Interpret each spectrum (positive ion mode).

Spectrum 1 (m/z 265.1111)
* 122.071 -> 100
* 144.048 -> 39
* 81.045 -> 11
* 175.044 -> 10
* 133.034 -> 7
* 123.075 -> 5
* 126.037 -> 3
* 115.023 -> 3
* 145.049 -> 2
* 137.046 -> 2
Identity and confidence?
Best ion formula, uncertain: C12H17N4OS+. Observed at 14 s.
Fragment ions: 81.045 = C4H5N2+ (C8H12N2OS lost) | 122.071 = C6H8N3+ (C6H9NOS lost) | 144.048 = C6H10NOS+ (C6H7N3 lost)

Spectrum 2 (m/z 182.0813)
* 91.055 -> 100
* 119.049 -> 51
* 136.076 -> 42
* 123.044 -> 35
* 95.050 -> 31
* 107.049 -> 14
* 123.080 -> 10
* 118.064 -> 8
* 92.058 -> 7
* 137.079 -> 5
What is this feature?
Likely Tyrosine, NC(Cc1ccc(O)cc1)C(=O)O (C9H11NO3, [M+H]+). Observed at 20 s.
Fragment ions: 91.055 = C7H7+ benzyl/tropylium | 95.050 = C6H7O+ from *c1ccc(O)cc1 | 107.049 = C7H7O+ hydroxybenzyl | 118.064 = C8H8N+ (CH2O2 + H2O lost) | 119.049 = C8H7O+ (CH5NO2 lost) | 136.076 = C8H10NO+ tyrosine immonium
Candidates for C9H11NO3 [M+H]+, with the chance of each: 0.89 Tyrosine, NC(Cc1ccc(O)cc1)C(=O)O | 0.11 something else

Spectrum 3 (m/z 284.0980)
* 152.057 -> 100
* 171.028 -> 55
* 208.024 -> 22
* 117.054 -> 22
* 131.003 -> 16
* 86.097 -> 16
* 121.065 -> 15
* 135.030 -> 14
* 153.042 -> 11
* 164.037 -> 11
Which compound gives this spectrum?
C10H14N5O5+; most likely C10H13N5O5 as [M+H]+. No structure assigned. Observed at 21 s.
Fragment ions: 117.054 = C5H9O3+ (C5H5N5O2 lost) | 152.057 = C5H6N5O+ (C5H8O4 lost)

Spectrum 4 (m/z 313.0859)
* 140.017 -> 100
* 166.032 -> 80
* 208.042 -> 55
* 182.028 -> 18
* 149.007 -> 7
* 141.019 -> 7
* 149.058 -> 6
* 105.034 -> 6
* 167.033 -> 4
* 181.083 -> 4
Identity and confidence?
Likely Acetaminophen mercapturate, CC(=O)Nc1ccc(O)c(SCC(NC(C)=O)C(=O)O)c1 (C13H16N2O5S, [M+H]+). Class: Carboxylic acids and derivatives. Observed at 103 s.
Fragment ions: 105.034 = C7H5O+ | 140.017 = C6H6NOS+ (C7H11NO4 lost) | 149.007 = C8H5OS+ (C5H12N2O4 lost) | 149.058 = C9H9O2+ (C4H8N2O3S lost) | 166.032 = C8H8NOS+ (C5H9NO4 lost) | 181.083 = C5H13N2O5+ (C8H4S lost) | 182.028 = C8H8NO2S+ from *Sc1cc(NC(C)=O)ccc1O | 208.042 = C10H10NO2S+ (C3H7NO3 lost)
Candidates for C13H16N2O5S [M+H]+, with the chance of each: 0.78 Acetaminophen mercapturate, CC(=O)Nc1ccc(O)c(SCC(NC(C)=O)C(=O)O)c1 | 0.22 something else

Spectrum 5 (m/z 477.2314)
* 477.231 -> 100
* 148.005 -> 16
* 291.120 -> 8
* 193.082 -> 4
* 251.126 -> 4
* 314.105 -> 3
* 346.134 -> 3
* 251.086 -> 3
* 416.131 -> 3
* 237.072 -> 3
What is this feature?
Best ion formula, uncertain: C20H38NaO11+. This ion alone may not settle the call. Observed at 208 s.

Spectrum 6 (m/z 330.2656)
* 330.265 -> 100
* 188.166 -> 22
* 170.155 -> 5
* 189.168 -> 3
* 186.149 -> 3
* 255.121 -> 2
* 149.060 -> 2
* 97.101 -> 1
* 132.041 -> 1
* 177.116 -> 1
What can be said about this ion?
Best ion formula, uncertain: C18H36NO4+. Observed at 237 s.
Fragment ions: 97.101 = C7H13+ | 149.060 = C9H9O2+ (C9H27NO2 lost) | 170.155 = C10H20NO+ (C8H16O3 lost) | 186.149 = C10H20NO2+ (C8H16O2 lost) | 188.166 = C10H22NO2+ (C8H14O2 lost) | 330.265 = C18H36NO4+ precursor

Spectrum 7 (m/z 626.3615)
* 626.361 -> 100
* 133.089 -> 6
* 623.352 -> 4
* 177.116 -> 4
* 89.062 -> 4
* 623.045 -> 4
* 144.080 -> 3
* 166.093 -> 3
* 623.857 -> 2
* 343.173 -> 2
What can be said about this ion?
Best ion formula, uncertain: C34H49N4O7+. What was isolated is the M+1 isotope of that ion. Observed at 277 s.

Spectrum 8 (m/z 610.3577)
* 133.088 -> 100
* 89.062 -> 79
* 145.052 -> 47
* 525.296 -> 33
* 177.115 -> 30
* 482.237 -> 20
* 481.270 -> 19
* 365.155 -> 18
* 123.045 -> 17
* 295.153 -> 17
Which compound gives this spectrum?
C33H48N5O6+; most likely C33H44N4O6 as [M+NH4]+. No structure assigned. Class: Tetrapyrroles and derivatives. This scan alone may not settle the call. Observed at 285 s.
Fragment ions: 481.270 = C28H37N2O5+ (C5H11N3O lost) | 525.296 = C30H41N2O6+ (C3H7N3 lost)
Candidates for C33H44N4O6 [M+NH4]+, with the chance of each: 0.33 Urobilinogen, CCC1=C(C)C(Cc2[nH]c(Cc3[nH]c(CC4NC(=O)C(C)=C4CC)c(C)c3CCC(=O)O)c(CCC(=O)O)c2C)NC1=O | 0.03 CCC1=C(C)C(Cc2[nH]c(Cc3[nH]c(CC4NC(=O)C(CC)=C4C)c(C)c3CCC(=O)O)c(CCC(=O)O)c2C)NC1=O | 0.64 something else

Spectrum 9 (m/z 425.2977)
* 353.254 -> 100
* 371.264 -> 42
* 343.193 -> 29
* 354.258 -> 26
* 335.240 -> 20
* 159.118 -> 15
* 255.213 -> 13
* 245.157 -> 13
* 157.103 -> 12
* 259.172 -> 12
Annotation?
Best ion formula, uncertain: C26H42NaO3+. This ion alone may not settle the call. Much of the strong signal is not assigned to this ion. Observed at 311 s.

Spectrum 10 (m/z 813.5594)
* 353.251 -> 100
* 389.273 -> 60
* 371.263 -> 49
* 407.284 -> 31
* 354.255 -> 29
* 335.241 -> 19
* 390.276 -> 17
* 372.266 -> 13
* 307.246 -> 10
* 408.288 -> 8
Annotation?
The ion is C48H77O10+. Observed at 324 s.

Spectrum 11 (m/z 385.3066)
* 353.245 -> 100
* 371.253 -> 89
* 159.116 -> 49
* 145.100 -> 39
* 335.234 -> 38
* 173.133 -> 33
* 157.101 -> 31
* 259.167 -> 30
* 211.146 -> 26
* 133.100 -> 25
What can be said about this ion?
Best ion formula, uncertain: C26H41O2+. This ion alone may not settle the call. Observed at 339 s.
Fragment ions: 133.100 = C10H13+ | 145.100 = C11H13+ | 157.101 = C12H13+ | 159.116 = C12H15+ | 173.133 = C13H17+ | 211.146 = C16H19+ (C10H22O2 lost) | 259.167 = C17H23O2+ (C9H18 lost)

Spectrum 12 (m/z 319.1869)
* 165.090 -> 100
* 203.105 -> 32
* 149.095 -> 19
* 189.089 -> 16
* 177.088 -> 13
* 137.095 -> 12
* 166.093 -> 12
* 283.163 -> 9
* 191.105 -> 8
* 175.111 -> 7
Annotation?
Best ion formula, uncertain: C19H27O4+. This scan alone may not settle the call. Observed at 340 s.
Fragment ions: 137.095 = C9H13O+ (C10H14O3 lost) | 149.095 = C10H13O+ (C9H14O3 lost) | 165.090 = C10H13O2+ (C9H14O2 lost) | 175.111 = C12H15O+ (C7H12O3 lost) | 189.089 = C12H13O2+ (C7H14O2 lost) | 191.105 = C12H15O2+ (C7H12O2 lost) | 203.105 = C13H15O2+ (C6H12O2 lost)

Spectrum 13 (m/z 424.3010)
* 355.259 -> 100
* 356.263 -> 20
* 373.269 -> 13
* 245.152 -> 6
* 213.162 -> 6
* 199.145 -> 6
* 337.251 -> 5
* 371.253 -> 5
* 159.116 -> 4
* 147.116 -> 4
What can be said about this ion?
Best ion formula, uncertain: C24H42NO5+. Much of the strong signal is not assigned to this ion. Observed at 340 s.

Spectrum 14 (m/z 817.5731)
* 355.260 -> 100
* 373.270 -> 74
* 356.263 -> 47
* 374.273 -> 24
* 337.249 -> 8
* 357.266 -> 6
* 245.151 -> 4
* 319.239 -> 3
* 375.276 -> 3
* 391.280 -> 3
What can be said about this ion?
Best ion formula, uncertain: C48H81O10+. This scan alone may not settle the call. Observed at 341 s.
Fragment ions: 245.151 = C16H21O2+ | 337.249 = C24H33O+ | 355.260 = C24H35O2+ | 373.270 = C24H37O3+
Candidates for C24H40O5 [2M+H]+, with the chance of each: 0.26 Muricholic acid, CC(CCC(=O)O)C1CCC2C3C(O)C(O)C4CC(O)CCC4(C)C3CCC12C | 0.03 3beta,5alpha,6beta-Trihydroxycholan-24-oic Acid, CC(CCC(=O)O)C1CCC2C3CC(O)C4(O)CC(O)CCC4(C)C3CCC12C | 0.03 1beta,3alpha,7alpha-Trihydroxy-5beta-cholan-24-oic Acid, CC(CCC(=O)O)C1CCC2C3C(O)CC4CC(O)CC(O)C4(C)C3CCC12C | 0.68 something else

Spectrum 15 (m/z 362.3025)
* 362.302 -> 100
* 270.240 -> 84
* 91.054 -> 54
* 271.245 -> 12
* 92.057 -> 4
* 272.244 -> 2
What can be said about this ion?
Tentatively C[N+](C)(CCCCCCCCCCCCCC(=O)O)Cc1ccccc1 or a related isomer (C23H40NO2, [M]+). Observed at 346 s.
Fragment ions: 91.054 = C7H7+ | 270.240 = C16H32NO2+ (C7H8 lost) | 362.302 = C23H40NO2+ precursor
Candidates for C23H40NO2 [M]+, with the chance of each: 0.60 C[N+](C)(CCCCCCCCCCCCCC(=O)O)Cc1ccccc1 | 0.03 Benzyl-(1-ethoxycarbonyl-undecyl)-dimethyl-ammonium, CCCCCCCCCCC(C(=O)OCC)[N+](C)(C)Cc1ccccc1 | 0.37 something else

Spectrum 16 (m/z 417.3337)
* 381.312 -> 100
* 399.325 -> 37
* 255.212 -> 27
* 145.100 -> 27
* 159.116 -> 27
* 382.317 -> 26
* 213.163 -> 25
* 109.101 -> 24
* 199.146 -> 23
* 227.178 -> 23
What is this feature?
C27H45O3+; most likely C27H48O5 as [M+H-2H2O]+. No structure assigned. Class: Steroids and steroid derivatives. Observed at 350 s.
Fragment ions: 109.101 = C8H13+ | 145.100 = C11H13+ | 159.116 = C12H15+ | 199.146 = C15H19+ | 213.163 = C16H21+ | 227.178 = C17H23+ (C10H22O3 lost) | 255.212 = C19H27+ (C8H18O3 lost) | 381.312 = C27H41O+ (2 H2O lost) | 399.325 = C27H43O2+ (H2O lost)
Candidates for C27H48O5 [M+H-2H2O]+, with the chance of each: 0.06 CC(CO)CC(O)CC(C)C1CCC2C3C(O)CC4CC(O)CCC4(C)C3CC(O)C12C | 0.05 Latimerol, CC(CCCC(CO)CO)C1CCC2C3C(O)CC4CC(O)CCC4(C)C3CC(O)C12C | 0.04 5beta-Bufol, CC(CCCC(C)(O)CO)C1CCC2C3C(O)CC4CC(O)CCC4(C)C3CC(O)C12C | 0.85 something else

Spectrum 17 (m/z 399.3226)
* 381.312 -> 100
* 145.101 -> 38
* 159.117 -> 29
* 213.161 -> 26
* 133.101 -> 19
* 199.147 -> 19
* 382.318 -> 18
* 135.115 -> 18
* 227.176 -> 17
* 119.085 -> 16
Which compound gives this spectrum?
Best ion formula, uncertain: C27H43O2+. This ion alone may not settle the call. Observed at 351 s.
Fragment ions: 119.085 = C9H11+ | 133.101 = C10H13+ | 135.115 = C10H15+ | 145.101 = C11H13+ | 159.117 = C12H15+ | 199.147 = C15H19+ | 381.312 = C27H41O+ (H2O lost)

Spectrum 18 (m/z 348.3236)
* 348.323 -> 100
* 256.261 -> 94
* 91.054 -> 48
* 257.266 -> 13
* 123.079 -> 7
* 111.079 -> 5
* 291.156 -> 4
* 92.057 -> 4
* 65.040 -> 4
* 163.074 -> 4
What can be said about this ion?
C23H42NO+; most likely C23H42NO as [M]+. No structure assigned. Class: Benzene and substituted derivatives. Observed at 354 s.
Fragment ions: 91.054 = C7H7+ | 111.079 = C7H11O+ | 256.261 = C16H34NO+ (C7H8 lost) | 348.323 = C23H42NO+ precursor
Candidates for C23H42NO [M]+, with the chance of each: 0.16 CCCCCCCCCCCCC(O)C[N+](C)(C)Cc1ccccc1 (in silico) | 0.84 something else

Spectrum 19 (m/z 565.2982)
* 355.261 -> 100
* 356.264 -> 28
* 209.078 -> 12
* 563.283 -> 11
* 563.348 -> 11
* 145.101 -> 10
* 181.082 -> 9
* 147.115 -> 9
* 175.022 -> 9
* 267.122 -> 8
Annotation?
Best ion formula, uncertain: C30H45O10+. Class: Steroids and steroid derivatives. Observed at 356 s.
Fragment ions: 145.101 = C11H13+ | 147.115 = C11H15+ | 175.022 = C6H7O6+ | 267.122 = C14H19O5+ | 355.261 = C24H35O2+

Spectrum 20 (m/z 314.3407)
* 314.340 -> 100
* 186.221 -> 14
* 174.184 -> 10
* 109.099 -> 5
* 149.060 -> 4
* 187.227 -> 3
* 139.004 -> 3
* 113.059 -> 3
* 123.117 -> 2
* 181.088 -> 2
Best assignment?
Best ion formula, uncertain: C20H44NO+. This scan alone may not settle the call. Observed at 361 s.

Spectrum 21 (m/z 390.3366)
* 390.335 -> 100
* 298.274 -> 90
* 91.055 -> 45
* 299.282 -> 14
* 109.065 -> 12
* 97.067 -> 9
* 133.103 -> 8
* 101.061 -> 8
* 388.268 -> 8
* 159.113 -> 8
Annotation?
Best ion formula, uncertain: C25H44NO2+. Observed at 380 s.
Fragment ions: 91.055 = C7H7+ | 101.061 = C5H9O2+ | 109.065 = C7H9O+ | 298.274 = C18H36NO2+ (C7H8 lost) | 390.335 = C25H44NO2+ precursor
Candidates for C25H44NO2 [M]+, with the chance of each: 0.05 benzyl-dimethyl-(2-oxo-2-tetradecoxyethyl)azanium, CCCCCCCCCCCCCCOC(=O)C[N+](C)(C)Cc1ccccc1 | 0.05 benzyl-bis(2-hydroxyethyl)-tetradec-13-enylazanium, C=CCCCCCCCCCCCC[N+](CCO)(CCO)Cc1ccccc1 | 0.90 something else

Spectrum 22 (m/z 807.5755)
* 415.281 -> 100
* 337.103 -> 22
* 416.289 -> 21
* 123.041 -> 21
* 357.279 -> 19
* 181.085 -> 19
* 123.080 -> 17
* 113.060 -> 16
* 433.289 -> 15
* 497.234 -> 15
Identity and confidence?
The ion is C48H80NaO8+. This scan alone may not settle the call. Observed at 385 s.
Fragment ions: 113.060 = C6H9O2+

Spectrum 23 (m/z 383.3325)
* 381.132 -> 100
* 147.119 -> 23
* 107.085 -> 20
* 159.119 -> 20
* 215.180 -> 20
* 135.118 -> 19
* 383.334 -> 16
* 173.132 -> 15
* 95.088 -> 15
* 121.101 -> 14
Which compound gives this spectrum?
The ion is C27H43O+. Much of the strong signal is not assigned to this ion. Observed at 389 s.

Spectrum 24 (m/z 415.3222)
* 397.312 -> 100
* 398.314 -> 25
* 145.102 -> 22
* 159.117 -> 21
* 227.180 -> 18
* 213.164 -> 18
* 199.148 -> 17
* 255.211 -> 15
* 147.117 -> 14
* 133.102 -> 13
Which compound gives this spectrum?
[M+H-2H2O]+ of C27H46O5; probably trihydroxycholestanoic acid, CC(CCCC(C)C1CCC2C3C(O)CC4CC(O)CCC4(C)C3CC(O)C12C)C(=O)O or a near isomer. Class: Steroids and steroid derivatives. Observed at 392 s.
Fragment ions: 133.102 = C10H13+ | 145.102 = C11H13+ | 147.117 = C11H15+ | 159.117 = C12H15+ | 199.148 = C15H19+ | 213.164 = C16H21+ | 227.180 = C17H23+ (C10H20O3 lost) | 255.211 = C19H27+ (C8H16O3 lost) | 397.312 = C27H41O2+ (H2O lost)
Candidates for C27H46O5 [M+H-2H2O]+, with the chance of each: 0.15 trihydroxycholestanoic acid, CC(CCCC(C)C1CCC2C3C(O)CC4CC(O)CCC4(C)C3CC(O)C12C)C(=O)O | 0.06 CC(CCCC(C)C1CC(O)C2C3C(O)CC4CC(O)CCC4(C)C3CCC12C)C(=O)O | 0.04 CCC1C(O)C2C(CC(O)C3(C)C(C(C)CC(C)C(=O)O)CCC23)C2(C)CCC(O)CC12 | 0.75 something else

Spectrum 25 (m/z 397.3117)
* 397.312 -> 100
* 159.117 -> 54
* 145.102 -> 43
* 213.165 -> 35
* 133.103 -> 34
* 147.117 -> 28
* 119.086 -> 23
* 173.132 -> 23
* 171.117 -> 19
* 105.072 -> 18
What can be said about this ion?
C27H41O2+; most likely C27H44O4 as [M+H-2H2O]+. No structure assigned. Class: Steroids and steroid derivatives. Observed at 394 s.
Fragment ions: 119.086 = C9H11+ | 133.103 = C10H13+ | 145.102 = C11H13+ | 147.117 = C11H15+ | 159.117 = C12H15+ | 171.117 = C13H15+ | 173.132 = C13H17+ | 213.165 = C16H21+ (C11H20O2 lost) | 397.312 = C27H41O2+ precursor

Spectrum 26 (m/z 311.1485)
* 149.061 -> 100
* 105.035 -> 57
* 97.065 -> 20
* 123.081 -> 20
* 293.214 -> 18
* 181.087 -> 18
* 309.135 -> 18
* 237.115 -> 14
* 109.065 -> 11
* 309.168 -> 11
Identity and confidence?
Best ion formula, uncertain: C16H23O6+. This scan alone may not settle the call. Observed at 399 s.
Fragment ions: 97.065 = C6H9O+ | 105.035 = C7H5O+ | 109.065 = C7H9O+ | 149.061 = C9H9O2+ (C7H14O4 lost) | 181.087 = C10H13O3+ (C6H10O3 lost)

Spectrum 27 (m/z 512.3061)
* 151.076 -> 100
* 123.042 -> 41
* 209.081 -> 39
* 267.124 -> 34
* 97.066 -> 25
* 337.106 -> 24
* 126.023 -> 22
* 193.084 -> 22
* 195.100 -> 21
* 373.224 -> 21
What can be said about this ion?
C27H46NO6S+; most likely C27H45NO6S as [M+H]+. No structure assigned. This scan alone may not settle the call. Observed at 400 s.
Fragment ions: 97.066 = C6H9O+ | 126.023 = C2H8NO3S+ | 151.076 = C9H11O2+ | 193.084 = C11H13O3+ | 195.100 = C11H15O3+
Candidates for C27H45NO6S [M+H]+, with the chance of each: 0.14 Cc1c(O)cc2c(c1C)OC(C)(CCCC(C)CCCC(C)CCC(=O)NCCS(=O)(=O)O)CC2 (in silico) | 0.86 something else

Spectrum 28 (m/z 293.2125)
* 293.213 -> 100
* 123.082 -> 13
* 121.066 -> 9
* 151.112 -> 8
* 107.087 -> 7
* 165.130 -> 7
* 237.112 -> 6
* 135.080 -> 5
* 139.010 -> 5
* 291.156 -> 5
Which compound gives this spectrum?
Best ion formula, uncertain: C18H29O3+. Observed at 401 s.
Fragment ions: 107.087 = C8H11+ (C10H18O3 lost) | 121.066 = C8H9O+ (C10H20O2 lost) | 135.080 = C9H11O+ (C9H18O2 lost) | 151.112 = C10H15O+ (C8H14O2 lost) | 293.213 = C18H29O3+ precursor

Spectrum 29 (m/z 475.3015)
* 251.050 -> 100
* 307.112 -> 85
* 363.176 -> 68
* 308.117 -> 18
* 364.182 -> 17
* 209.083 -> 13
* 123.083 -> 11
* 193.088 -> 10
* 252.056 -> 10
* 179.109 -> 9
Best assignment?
Best ion formula, uncertain: C28H44O4P+. Class: Organic phosphoric acids and derivatives. Observed at 503 s.
Fragment ions: 307.112 = C16H20O4P+ (C12H24 lost) | 363.176 = C20H28O4P+ (C8H16 lost)

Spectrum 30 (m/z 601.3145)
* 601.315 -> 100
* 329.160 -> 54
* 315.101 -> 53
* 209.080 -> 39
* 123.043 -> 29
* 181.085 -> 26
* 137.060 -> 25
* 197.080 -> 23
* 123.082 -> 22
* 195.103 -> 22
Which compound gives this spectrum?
Best ion formula, uncertain: C28H51NaO10P+. This scan alone may not settle the call. Observed at 518 s.
Fragment ions: 195.103 = C11H15O3+

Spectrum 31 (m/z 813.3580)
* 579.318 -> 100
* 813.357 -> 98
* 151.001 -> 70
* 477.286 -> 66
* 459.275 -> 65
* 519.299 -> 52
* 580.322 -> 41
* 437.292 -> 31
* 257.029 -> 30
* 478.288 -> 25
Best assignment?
Tentatively CCCCCCCCCCCCCCCCCC(=O)OCC(COC(=O)C(OC(C)=O)C(OC(C)=O)C(=O)O)OC(=O)C(OC(C)=O)C(OC(C)=O)C(=O)O or a related isomer (C37H58O18, [M+Na]+). Observed at 527 s.
Fragment ions: 437.292 = C25H41O6+ | 813.357 = C37H58NaO18+ precursor
Candidates for C37H58O18 [M+Na]+, with the chance of each: 0.55 CCCCCCCCCCCCCCCCCC(=O)OCC(COC(=O)C(OC(C)=O)C(OC(C)=O)C(=O)O)OC(=O)C(OC(C)=O)C(OC(C)=O)C(=O)O | 0.45 something else

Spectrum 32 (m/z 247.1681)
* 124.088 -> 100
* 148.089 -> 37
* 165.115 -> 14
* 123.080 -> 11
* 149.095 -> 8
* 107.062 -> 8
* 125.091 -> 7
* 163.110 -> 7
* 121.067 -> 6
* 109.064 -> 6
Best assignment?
Best ion formula, uncertain: C12H19N6+. Observed at 546 s.
Fragment ions: 107.062 = C6H7N2+ (C6H12N4 lost) | 124.088 = C6H10N3+ (C6H9N3 lost)

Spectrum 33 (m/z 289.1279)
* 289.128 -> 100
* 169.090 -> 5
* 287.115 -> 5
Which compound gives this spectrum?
Best ion formula, uncertain: C12H18N4NaO3+. This scan alone may not settle the call. Observed at 726 s.

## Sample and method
Sample origin: Homo sapiens
Mass spectrometer: maXis
Preparation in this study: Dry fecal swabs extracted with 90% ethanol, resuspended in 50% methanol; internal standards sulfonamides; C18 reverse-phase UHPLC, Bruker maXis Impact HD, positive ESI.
This injection: extract: 90% ethanol, resuspended in 50% methanol; method: C18 RP-UHPLC, positive ESI, Bruker maXis Impact HD; material: feces (swab extract)
Study: feeding study
Keywords: human, fecal, swab wash test
